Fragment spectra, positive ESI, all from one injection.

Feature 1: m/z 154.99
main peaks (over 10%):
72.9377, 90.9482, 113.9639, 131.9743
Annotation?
Likely inorganic or metal-containing ion. Confidence 0.80. Observed at 477 s.

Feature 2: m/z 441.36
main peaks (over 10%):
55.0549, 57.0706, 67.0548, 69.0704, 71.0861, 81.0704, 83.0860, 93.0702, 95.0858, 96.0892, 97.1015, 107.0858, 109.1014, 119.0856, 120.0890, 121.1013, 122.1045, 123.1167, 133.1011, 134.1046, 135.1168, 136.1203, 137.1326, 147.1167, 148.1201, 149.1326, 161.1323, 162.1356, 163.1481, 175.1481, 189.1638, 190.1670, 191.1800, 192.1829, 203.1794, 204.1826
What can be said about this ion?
By mass alone: 163.1481 C12H19+, 161.1323 C12H17+, 149.1326 C11H17+, 137.1326 C10H17+, 123.1167 C9H15+, 119.0856 C9H11+, 109.1014 C8H13+, 107.0858 C8H11+, 97.1015 C7H13+, 95.0858 C7H11+, 93.0702 C7H9+, 83.0860 C6H11+, 81.0704 C6H9+, 71.0861 C5H11+, 69.0704 C5H9+, 67.0548 C5H7+. Observed at 478 s.

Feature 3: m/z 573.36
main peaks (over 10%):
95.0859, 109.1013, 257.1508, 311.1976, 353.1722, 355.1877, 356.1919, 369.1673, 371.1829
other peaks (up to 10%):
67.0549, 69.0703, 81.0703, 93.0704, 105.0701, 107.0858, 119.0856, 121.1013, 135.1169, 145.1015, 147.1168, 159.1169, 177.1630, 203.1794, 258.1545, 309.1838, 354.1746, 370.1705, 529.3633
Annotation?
By mass alone: 119.0856 C9H11+, 109.1013 C8H13+, 107.0858 C8H11+, 105.0701 C8H9+, 95.0859 C7H11+, 93.0704 C7H9+, 81.0703 C6H9+. Observed at 478 s.

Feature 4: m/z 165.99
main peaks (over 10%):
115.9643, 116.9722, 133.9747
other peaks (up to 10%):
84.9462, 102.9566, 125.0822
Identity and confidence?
Likely inorganic or metal-containing ion. Confidence 0.80. Observed at 478 s.

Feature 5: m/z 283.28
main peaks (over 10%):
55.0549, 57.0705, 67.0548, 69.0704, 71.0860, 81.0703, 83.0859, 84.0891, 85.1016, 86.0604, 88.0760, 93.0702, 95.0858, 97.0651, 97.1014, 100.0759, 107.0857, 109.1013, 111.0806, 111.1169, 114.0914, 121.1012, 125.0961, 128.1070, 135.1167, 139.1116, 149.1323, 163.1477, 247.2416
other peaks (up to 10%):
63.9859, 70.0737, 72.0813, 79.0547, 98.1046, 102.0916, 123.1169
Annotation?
By mass alone: 83.0859 C6H11+, 81.0703 C6H9+, 79.0547 C6H7+, 72.0813 C4H10N+, 71.0860 C5H11+, 69.0704 C5H9+, 67.0548 C5H7+. Observed at 479 s.

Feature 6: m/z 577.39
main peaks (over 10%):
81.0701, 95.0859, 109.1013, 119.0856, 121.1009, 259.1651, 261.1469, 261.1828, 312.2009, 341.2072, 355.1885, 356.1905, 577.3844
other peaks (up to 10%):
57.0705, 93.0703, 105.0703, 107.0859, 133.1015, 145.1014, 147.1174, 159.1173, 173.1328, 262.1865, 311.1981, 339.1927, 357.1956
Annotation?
By mass alone: 173.1328 C13H17+, 119.0856 C9H11+, 109.1013 C8H13+, 107.0859 C8H11+, 105.0703 C8H9+, 95.0859 C7H11+, 93.0703 C7H9+, 81.0701 C6H9+. Observed at 479 s.

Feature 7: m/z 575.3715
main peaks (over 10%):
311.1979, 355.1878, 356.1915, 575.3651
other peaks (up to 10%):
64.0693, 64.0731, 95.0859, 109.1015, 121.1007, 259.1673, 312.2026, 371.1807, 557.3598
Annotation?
By mass alone: 109.1015 C8H13+, 95.0859 C7H11+. Observed at 480 s.

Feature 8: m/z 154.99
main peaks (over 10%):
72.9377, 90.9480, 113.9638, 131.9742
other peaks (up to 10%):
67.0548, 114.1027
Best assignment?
Likely inorganic or metal-containing ion. Confidence 0.80. Observed at 481 s.

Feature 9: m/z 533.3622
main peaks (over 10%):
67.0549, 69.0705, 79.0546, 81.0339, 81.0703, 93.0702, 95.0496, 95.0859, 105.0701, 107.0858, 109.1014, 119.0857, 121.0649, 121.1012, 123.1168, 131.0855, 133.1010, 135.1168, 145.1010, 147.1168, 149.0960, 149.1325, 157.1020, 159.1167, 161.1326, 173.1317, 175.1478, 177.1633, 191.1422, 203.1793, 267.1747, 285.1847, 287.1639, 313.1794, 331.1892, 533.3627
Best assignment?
By mass alone: 161.1326 C12H17+, 149.1325 C11H17+, 149.0960 C10H13O+, 123.1168 C9H15+, 121.0649 C8H9O+, 119.0857 C9H11+, 109.1014 C8H13+, 107.0858 C8H11+, 105.0701 C8H9+, 95.0859 C7H11+, 95.0496 C6H7O+, 93.0702 C7H9+, 81.0703 C6H9+, 81.0339 C5H5O+, 79.0546 C6H7+. Observed at 481 s.

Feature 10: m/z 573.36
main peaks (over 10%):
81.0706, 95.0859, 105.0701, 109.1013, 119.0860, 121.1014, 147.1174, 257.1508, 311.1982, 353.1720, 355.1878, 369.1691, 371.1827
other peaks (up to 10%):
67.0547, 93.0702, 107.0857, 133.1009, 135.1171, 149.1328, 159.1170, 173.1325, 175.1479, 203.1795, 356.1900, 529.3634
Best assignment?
By mass alone: 173.1325 C13H17+, 149.1328 C11H17+, 119.0860 C9H11+, 109.1013 C8H13+, 107.0857 C8H11+, 105.0701 C8H9+, 95.0859 C7H11+, 93.0702 C7H9+, 67.0547 C5H7+. Observed at 482 s.

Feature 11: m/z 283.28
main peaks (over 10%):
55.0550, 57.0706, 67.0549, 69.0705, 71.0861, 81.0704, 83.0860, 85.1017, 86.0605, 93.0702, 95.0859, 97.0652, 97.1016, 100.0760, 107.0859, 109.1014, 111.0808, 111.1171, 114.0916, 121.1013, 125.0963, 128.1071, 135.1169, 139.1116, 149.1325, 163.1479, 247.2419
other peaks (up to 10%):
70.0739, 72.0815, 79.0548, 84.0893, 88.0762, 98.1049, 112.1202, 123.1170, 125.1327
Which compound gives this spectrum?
By mass alone: 83.0860 C6H11+, 81.0704 C6H9+, 79.0548 C6H7+. Observed at 482 s.

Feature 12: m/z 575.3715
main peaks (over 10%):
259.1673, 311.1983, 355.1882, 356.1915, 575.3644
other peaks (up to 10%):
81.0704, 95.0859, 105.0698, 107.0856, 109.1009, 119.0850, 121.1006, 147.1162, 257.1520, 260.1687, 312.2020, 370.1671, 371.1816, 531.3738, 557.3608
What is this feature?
By mass alone: 109.1009 C8H13+, 107.0856 C8H11+, 105.0698 C8H9+, 95.0859 C7H11+, 81.0704 C6H9+. Observed at 483 s.

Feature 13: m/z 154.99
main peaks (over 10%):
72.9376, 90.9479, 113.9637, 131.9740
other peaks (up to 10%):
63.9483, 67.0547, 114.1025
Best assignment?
Likely inorganic or metal-containing ion. Confidence 0.80. Observed at 484 s.

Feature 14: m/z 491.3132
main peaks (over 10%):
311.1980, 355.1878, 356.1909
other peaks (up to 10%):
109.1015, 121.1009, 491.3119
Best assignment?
Not annotated. Observed at 485 s.

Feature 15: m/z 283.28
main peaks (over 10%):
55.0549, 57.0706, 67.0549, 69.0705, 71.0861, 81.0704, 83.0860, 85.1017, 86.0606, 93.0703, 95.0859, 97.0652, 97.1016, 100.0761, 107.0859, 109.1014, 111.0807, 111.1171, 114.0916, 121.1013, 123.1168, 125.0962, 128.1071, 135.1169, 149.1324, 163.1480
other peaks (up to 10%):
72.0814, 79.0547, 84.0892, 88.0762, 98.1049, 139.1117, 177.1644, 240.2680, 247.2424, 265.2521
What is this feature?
By mass alone: 83.0860 C6H11+, 81.0704 C6H9+, 79.0547 C6H7+. Observed at 486 s.

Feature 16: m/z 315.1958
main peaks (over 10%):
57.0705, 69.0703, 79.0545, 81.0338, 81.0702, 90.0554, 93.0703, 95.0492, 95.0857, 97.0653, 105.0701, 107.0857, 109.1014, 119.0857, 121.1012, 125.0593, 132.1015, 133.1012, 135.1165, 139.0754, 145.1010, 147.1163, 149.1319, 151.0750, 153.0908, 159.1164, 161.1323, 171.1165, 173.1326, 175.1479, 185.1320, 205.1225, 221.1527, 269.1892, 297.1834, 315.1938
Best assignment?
By mass alone: 173.1326 C13H17+, 171.1165 C13H15+, 161.1323 C12H17+, 125.0593 C7H9O2+, 119.0857 C9H11+, 109.1014 C8H13+, 107.0857 C8H11+, 105.0701 C8H9+, 97.0653 C6H9O+, 95.0857 C7H11+, 95.0492 C6H7O+, 93.0703 C7H9+, 90.0554 C3H8NO2+, 81.0702 C6H9+, 81.0338 C5H5O+, 79.0545 C6H7+, 69.0703 C5H9+. Observed at 486 s.

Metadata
Species: Euphorbiaceae
Acquired on: Q-Exactive Plus
Preparation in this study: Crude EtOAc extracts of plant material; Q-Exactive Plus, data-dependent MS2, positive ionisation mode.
Extract: ethyl acetate
Setting: New Caledonia
Method: Q-Exactive Plus, ddMS2, positive mode
Material: plant crude extract
Project: New Caledonian Euphorbiaceae part1
Keywords: euphorbiaceae, new-caledonia
